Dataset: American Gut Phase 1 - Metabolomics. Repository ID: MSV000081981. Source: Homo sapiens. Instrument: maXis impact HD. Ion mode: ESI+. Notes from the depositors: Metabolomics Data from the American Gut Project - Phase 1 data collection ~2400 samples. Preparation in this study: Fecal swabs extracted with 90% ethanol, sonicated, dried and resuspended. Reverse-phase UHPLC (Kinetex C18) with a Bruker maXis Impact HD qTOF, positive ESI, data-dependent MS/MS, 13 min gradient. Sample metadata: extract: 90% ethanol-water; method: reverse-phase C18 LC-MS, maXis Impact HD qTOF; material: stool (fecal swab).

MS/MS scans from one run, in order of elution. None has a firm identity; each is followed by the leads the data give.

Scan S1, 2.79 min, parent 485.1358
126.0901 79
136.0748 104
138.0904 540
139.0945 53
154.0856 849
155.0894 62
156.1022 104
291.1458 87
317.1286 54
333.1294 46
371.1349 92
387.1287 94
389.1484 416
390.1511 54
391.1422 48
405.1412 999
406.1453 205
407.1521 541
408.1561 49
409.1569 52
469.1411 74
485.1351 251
Reads as metal adduct ion.

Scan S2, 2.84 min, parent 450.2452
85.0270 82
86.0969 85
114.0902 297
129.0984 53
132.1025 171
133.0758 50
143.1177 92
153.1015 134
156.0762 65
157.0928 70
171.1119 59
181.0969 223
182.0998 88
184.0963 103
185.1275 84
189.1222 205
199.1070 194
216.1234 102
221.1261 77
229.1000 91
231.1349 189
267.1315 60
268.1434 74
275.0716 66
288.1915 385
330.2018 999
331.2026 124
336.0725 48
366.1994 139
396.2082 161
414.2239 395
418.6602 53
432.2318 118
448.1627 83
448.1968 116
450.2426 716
Precursor loses 2 H2O to 414.2239, C6H10O5 to 288.1915. Small ions: 156.0762 C6H10N3O2+, 143.1177 C7H15N2O+, 86.0969 C5H12N+. No formula scored well. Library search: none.

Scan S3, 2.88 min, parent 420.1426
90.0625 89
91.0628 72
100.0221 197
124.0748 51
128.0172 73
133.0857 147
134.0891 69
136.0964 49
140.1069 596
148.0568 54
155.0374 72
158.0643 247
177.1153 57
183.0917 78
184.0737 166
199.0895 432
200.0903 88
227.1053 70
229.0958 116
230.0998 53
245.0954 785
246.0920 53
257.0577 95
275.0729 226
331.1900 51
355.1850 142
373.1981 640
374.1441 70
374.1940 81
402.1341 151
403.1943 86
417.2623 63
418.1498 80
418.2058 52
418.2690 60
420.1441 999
Small ions: 140.1069 C8H14NO+, 136.0964 C5H14NO3+. No formula scored well. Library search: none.

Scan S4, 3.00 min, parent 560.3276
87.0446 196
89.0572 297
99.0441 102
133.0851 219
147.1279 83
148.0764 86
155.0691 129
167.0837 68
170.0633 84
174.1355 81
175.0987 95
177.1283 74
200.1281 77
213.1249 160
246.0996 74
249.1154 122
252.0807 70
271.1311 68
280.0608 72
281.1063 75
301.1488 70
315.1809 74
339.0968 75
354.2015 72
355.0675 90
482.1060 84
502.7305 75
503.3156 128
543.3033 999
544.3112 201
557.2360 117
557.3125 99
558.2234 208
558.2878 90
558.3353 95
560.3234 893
The ion is C24H50NO13+. This scan alone may not settle the call.

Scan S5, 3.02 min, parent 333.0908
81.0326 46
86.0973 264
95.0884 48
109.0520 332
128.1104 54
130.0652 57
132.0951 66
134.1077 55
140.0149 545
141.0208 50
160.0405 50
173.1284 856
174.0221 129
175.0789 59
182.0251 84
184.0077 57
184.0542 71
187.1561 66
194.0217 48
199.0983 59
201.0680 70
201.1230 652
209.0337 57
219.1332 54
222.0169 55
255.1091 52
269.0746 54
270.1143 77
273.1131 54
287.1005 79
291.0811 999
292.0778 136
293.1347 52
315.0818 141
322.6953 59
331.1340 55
Small ions: 130.0652 C9H8N+. No formula scored well. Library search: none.

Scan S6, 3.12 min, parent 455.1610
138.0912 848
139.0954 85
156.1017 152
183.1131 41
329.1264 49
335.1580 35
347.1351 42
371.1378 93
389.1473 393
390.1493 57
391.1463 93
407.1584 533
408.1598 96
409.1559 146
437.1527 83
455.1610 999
Precursor loses CH2O2 to 409.1559. Small ions: 156.1017 C8H14NO2+, 138.0912 C8H12NO+. Formula candidates: C17H32N2O8PS+ 0.21; C22H28N2NaO5S+ 0.15. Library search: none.

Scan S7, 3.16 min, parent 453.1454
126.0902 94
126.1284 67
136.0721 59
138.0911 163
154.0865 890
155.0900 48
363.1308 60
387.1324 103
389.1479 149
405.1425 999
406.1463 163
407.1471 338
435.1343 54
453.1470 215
Precursor loses CH4S to 405.1425. Small ions: 154.0865 C8H12NO2+, 138.0911 C8H12NO+. No formula scored well. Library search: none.

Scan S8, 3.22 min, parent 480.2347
86.0950 80
130.0631 82
144.0815 114
145.0856 64 C7H13O3+
156.0807 330 C11H10N+
157.0814 46
159.0935 72
168.0804 167 C12H10N+
174.0919 51 C11H12NO+
180.0819 80
183.0923 177
184.0742 82
201.0997 72
212.0699 142 C13H10NO2+
225.1016 46 C14H13N2O+
240.1087 45
258.1147 212 C18H14N2+•
264.1833 44 C15H24N2O2+•
276.1213 137 C15H18NO4+
285.1194 48 C13H19NO6+•
294.1343 71
301.1528 104 C17H21N2O3+ (C6H13NO5 lost)
303.1355 88
314.0703 45
318.1844 46 C22H24NO+ (CH10N2O7 lost)
342.1819 420
343.1805 139
360.1877 154 C16H28N2O7+•
363.1259 44
384.1916 70 C21H26N3O4+ (C2H8O4 lost)
444.2218 46
445.2033 60
462.2359 54
477.2245 46
478.2327 52
480.2321 999 precursor
Ion C23H34N3O8+, likely [M+H]+ of C23H33N3O8; structure open.

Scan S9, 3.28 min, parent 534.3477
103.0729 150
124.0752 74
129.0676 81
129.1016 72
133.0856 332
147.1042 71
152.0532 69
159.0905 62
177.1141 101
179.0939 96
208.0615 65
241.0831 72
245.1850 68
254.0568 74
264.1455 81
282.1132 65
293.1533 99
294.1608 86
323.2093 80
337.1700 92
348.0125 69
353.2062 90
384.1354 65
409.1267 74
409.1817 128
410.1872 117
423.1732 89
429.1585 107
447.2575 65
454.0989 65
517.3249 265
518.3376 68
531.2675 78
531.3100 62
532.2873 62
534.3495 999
Tentative composition C23H52NO12+.

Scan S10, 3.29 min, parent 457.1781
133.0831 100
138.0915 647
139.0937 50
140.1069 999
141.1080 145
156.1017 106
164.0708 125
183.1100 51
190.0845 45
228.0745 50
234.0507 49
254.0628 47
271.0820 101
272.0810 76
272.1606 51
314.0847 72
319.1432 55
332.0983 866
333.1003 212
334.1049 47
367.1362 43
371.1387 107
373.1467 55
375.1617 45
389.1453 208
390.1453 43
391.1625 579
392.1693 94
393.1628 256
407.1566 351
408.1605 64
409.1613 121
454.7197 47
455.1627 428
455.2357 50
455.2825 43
Precursor loses CH2O2 + H2O to 393.1628. Small ions: 156.1017 C8H14NO2+, 140.1069 C8H14NO+, 138.0915 C8H12NO+. No formula scored well. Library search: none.

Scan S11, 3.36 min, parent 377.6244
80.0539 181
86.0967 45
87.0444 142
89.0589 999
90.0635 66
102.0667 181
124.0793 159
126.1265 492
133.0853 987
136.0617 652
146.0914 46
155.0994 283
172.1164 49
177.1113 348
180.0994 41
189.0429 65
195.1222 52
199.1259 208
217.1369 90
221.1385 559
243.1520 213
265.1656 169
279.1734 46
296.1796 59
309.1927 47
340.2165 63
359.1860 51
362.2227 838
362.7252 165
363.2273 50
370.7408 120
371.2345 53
Small ions: 136.0617 C5H6N5+, 89.0589 C4H9O2+, 87.0444 C4H7O2+. Often a marker: 136.0617 (protonated adenine), 89.0589 (polyethylene glycol unit); isomers are possible. No formula scored well. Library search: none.

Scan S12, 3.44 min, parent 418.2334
83.0482 202 C5H7O+
89.0582 55
98.0956 67 C6H12N+
115.0734 44
116.0711 31 C5H10NO2+
127.0754 98 C7H11O2+
133.0837 83
144.0762 34 C5H10N3O2+
147.0909 50 C9H11N2+
158.1170 43 C8H16NO2+
166.0854 93 C9H12NO2+
175.0876 41
177.1115 51
180.1016 38 C10H14NO2+
188.1037 55
193.0982 290
194.0991 39
205.0943 71
238.0835 81 C12H14O5+•
247.1444 54 C14H19N2O2+ (C8H13NO3 lost)
249.1586 208 C14H21N2O2+ (C8H11NO3 lost)
250.1563 30
287.7117 54
293.1480 178 C15H21N2O4+ (C7H11NO lost)
294.1578 573 C15H22N2O4+•
295.1620 74
296.2193 79
296.7183 132
336.1976 299
336.6983 699
337.1998 161 C19H29O5+ (C3H3N3 lost)
416.2048 37
418.2321 999 precursor
Tentative composition C22H32N3O5+. Another ion of the same compound would help confirm this.

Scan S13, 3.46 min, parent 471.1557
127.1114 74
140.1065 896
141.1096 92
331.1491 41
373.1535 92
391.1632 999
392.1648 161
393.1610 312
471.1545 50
Small ions: 140.1065 C8H14NO+, 127.1114 C8H15O+. No formula scored well. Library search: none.

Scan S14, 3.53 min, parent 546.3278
86.0963 13 C5H12N+
89.0568 11
98.0611 9
130.0640 11 C9H8N+
133.0852 11
141.1015 125 C7H13N2O+
143.1187 30
166.0862 17 C9H12NO2+
169.0979 219
170.1001 33
171.1125 35 C8H15N2O2+
183.1495 36 C10H19N2O+
211.1465 91
219.0860 12 C9H15O6+
240.1685 20
244.1578 15
246.1029 13 C16H12N3+
265.1578 72 C19H21O+
268.1679 117
269.1763 10 C16H21N4+
282.1814 121 C14H24N3O3+
283.1822 13
336.1893 23
340.9416 9
353.2204 10
353.2509 21
358.1413 10
381.2531 54 C24H33N2O2+ (C4H11N3O4 lost)
433.2468 107 C27H33N2O3+ (CH11N3O3 lost)
434.2469 34
508.1948 13
510.1834 10
543.1839 11
544.2501 15
544.3154 13
546.3277 999 precursor
The ion is C28H44N5O6+.

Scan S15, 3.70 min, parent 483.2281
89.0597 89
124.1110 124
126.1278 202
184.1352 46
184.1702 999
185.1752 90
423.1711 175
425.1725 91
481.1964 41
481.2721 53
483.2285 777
Small ions: 126.1278 C8H16N+, 89.0597 C4H9O2+. No formula scored well. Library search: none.

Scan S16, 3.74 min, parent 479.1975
89.0596 41
124.1120 90 C8H14N+
126.1280 75 C8H16N+
133.0873 21
138.0916 30 C8H12NO+
138.1296 77
151.0960 25 C6H15O4+
162.1286 29
180.1385 451 C11H18NO+
181.1400 74
184.1685 154 C11H22NO+
190.0869 24
223.1783 47
226.1416 34
265.1924 44 C14H30ClO2+
287.1470 21 C14H23O6+ (C7H13ClN2S lost)
329.1671 27 C19H25N2OS+ (C2H11ClO5 lost)
349.1404 34
353.2049 76 C18H29N2O5+ (C3H7ClOS lost)
371.1735 29 C18H28ClN2O4+ (C3H8O2S lost)
375.1684 30 C17H28ClN2O5+ (C4H8OS lost)
389.1780 69 C19H32ClNO3S+•
391.1849 35
395.2164 62 C20H31N2O6+ (CH5ClS lost)
423.1695 156 C18H32ClN2O5S+ (C3H4O lost)
424.1785 26
425.1699 21
431.1945 244 C20H32ClN2O6+ (CH4S lost)
432.1995 78
433.1915 53 C20H34ClN2O4S+ (CH2O2 lost)
437.1875 27 C19H34ClN2O5S+ (C2H2O lost)
441.1617 40
443.2240 23
461.1872 27 C21H34ClN2O5S+ (H2O lost)
477.1499 43
479.1985 999 precursor
Tentative composition C21H36ClN2O6S+.
Possible structures for C21H35ClN2O6S [M+H]+ (probability): C=CCC1CCOC2C(CNC2C(=O)NC(C(C)Cl)C2OC(SC)C(O)C(O)C2O)C1: 0.15 | none of these: 0.85
